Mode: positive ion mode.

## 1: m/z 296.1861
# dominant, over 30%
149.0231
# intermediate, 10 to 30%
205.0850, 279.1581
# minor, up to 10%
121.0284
Likely Dibutyl phthalate, CCCCOC(=O)c1ccccc1C(=O)OCCCC or a close isomer (C16H22O4, [M+NH4]+). (p = 0.90). Elutes at 550 s.
Candidates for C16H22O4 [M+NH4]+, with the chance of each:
- Dibutyl phthalate, CCCCOC(=O)c1ccccc1C(=O)OCCCC 0.45
- Diisobutyl phthalate, CC(C)COC(=O)c1ccccc1C(=O)OCC(C)C 0.03
- something else 0.52
Peak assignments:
- m/z 149.0231 C8H5O3+
- m/z 279.1581 C16H23O4+ (loss of NH3)

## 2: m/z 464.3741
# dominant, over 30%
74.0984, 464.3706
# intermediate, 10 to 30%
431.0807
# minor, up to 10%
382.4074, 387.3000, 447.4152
Ion formula probably C28H50NO4+. This scan alone may not settle the call. Elutes at 551 s.

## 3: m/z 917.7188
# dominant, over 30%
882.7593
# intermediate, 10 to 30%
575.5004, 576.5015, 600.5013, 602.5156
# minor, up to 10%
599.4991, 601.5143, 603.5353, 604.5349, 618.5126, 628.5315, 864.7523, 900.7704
Ion formula probably C57H98NaO7+. This ion alone may not settle the call. Elutes at 559 s.

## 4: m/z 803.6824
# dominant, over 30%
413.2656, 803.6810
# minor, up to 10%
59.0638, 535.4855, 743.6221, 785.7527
Ion formula probably C49H91N2O6+. This ion alone may not settle the call. (p = 0.58). Elutes at 564 s.
Peak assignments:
- m/z 413.2656 C21H37N2O6+
- m/z 803.6810 C49H91N2O6+ precursor

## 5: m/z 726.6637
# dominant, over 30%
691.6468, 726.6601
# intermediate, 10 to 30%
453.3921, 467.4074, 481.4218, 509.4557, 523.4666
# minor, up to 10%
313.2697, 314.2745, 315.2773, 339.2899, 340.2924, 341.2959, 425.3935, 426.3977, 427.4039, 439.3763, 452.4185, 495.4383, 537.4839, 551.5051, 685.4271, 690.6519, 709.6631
Ion formula probably C44H88NO6+. This scan alone may not settle the call. (p = 0.64). Elutes at 576 s.
Peak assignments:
- m/z 339.2899 C21H39O3+
- m/z 439.3763 C27H51O4+
- m/z 453.3921 C28H53O4+
- m/z 467.4074 C29H55O4+
- m/z 495.4383 C31H59O4+
- m/z 509.4557 C32H61O4+
- m/z 551.5051 C35H67O4+
- m/z 726.6601 C44H88NO6+ precursor

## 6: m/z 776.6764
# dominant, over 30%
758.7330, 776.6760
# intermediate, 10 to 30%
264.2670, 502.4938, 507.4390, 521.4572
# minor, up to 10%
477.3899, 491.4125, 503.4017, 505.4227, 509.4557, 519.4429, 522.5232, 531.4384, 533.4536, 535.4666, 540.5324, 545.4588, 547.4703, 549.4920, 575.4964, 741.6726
The ion is C48H90NO6+. (p = 0.99). Elutes at 576 s.
Peak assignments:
- m/z 264.2670 C18H34N+
- m/z 505.4227 C32H57O4+
- m/z 507.4390 C32H59O4+
- m/z 509.4557 C32H61O4+
- m/z 519.4429 C33H59O4+
- m/z 521.4572 C33H61O4+
- m/z 522.5232 C34H68NO2+
- m/z 531.4384 C34H59O4+
- m/z 533.4536 C34H61O4+
- m/z 545.4588 C35H61O4+
- m/z 547.4703 C35H63O4+
- m/z 776.6760 C48H90NO6+ precursor

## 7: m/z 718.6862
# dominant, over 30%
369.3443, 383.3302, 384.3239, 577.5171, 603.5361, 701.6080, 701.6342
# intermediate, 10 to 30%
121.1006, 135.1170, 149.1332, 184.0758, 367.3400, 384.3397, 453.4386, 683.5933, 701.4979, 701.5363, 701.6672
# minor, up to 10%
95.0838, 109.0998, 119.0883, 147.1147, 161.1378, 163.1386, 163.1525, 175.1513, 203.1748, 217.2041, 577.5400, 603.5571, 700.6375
Small ions: 149.1332 C11H17+, 135.1170 C10H15+, 121.1006 C9H13+. Elutes at 579 s.

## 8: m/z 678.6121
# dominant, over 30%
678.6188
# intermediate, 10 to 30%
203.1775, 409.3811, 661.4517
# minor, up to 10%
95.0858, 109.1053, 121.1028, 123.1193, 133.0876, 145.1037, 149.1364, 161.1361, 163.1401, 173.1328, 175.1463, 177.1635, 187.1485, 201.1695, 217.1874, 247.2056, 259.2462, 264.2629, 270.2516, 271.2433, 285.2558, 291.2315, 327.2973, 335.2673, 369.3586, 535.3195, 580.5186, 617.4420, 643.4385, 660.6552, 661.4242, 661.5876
Mass differences fit NH3 to 661.5876. Small ions: 173.1328 C13H17+, 95.0858 C7H11+. Elutes at 581 s.

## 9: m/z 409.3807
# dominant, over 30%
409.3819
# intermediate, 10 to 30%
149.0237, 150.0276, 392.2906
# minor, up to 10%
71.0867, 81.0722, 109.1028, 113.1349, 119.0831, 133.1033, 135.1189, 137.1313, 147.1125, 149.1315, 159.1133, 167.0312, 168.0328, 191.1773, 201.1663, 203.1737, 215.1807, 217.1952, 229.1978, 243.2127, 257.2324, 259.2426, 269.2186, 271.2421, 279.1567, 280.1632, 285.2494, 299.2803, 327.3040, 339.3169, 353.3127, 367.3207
Small ions: 149.1315 C11H17+, 147.1125 C6H15N2O2+. Elutes at 591 s.

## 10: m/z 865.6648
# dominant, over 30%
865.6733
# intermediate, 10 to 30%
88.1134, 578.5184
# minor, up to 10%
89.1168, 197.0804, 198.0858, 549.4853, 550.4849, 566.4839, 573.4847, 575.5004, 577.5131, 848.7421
Ion formula probably C53H94KO6+. Elutes at 602 s.
Peak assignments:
- m/z 197.0804 C10H13O4+
- m/z 577.5131 C39H70K+
- m/z 578.5184 C39H71K+•
- m/z 865.6733 C53H94KO6+ precursor

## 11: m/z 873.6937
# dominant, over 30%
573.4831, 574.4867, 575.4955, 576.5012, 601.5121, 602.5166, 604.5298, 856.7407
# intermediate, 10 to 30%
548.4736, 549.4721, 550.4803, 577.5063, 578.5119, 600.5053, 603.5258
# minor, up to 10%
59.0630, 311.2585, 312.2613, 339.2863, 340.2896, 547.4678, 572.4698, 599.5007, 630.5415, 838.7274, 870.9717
Ion formula probably C55H94NaO6+. This ion alone may not settle the call. Elutes at 602 s.

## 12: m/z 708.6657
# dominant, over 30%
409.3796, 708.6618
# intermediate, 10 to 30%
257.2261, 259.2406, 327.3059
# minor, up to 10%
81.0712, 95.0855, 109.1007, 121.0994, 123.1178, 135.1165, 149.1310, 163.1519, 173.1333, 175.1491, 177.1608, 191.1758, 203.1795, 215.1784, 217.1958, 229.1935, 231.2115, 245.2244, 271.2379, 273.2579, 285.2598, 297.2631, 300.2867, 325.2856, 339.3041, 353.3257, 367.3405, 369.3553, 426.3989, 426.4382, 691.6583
Small ions: 173.1333 C13H17+, 135.1165 C10H15+, 109.1007 C8H13+, 95.0855 C7H11+. Elutes at 609 s.

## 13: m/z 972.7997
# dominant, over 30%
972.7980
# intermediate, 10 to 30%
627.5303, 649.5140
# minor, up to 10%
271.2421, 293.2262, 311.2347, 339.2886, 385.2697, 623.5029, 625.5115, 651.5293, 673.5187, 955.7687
Ion formula probably C61H107NNaO6+. This ion alone may not settle the call. (p = 0.67). Elutes at 618 s.
Peak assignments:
- m/z 271.2421 C20H31+
- m/z 311.2347 C20H32NaO+
- m/z 627.5303 C39H72NaO4+
- m/z 649.5140 C41H70NaO4+
- m/z 651.5293 C41H72NaO4+
- m/z 673.5187 C43H70NaO4+
- m/z 955.7687 C61H104NaO6+ (loss of NH3)
- m/z 972.7980 C61H107NNaO6+ precursor

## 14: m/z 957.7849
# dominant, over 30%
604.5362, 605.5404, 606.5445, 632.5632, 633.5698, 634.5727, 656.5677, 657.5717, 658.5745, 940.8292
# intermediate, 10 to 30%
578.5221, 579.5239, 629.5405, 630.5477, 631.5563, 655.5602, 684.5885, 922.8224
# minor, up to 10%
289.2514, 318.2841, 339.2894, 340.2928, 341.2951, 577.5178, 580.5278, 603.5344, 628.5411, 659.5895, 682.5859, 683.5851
The ion is C61H106NaO6+. This ion alone may not settle the call. Elutes at 645 s.

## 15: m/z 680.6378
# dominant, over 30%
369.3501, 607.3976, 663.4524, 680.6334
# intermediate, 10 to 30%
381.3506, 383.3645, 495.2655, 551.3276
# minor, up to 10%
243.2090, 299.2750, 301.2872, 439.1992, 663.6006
Likely the lipid CE 19:2 (C46H78O2, [M+NH4]+). Elutes at 652 s.

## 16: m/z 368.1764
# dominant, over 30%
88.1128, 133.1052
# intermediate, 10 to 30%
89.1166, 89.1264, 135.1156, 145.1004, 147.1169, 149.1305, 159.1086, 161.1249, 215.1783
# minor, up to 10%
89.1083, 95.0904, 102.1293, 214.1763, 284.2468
Small ions: 147.1169 C11H15+, 145.1004 C11H13+, 88.1128 C5H14N+. Elutes at 654 s.

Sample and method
Method: positive mode QTOF
Run type: pooled QC
Data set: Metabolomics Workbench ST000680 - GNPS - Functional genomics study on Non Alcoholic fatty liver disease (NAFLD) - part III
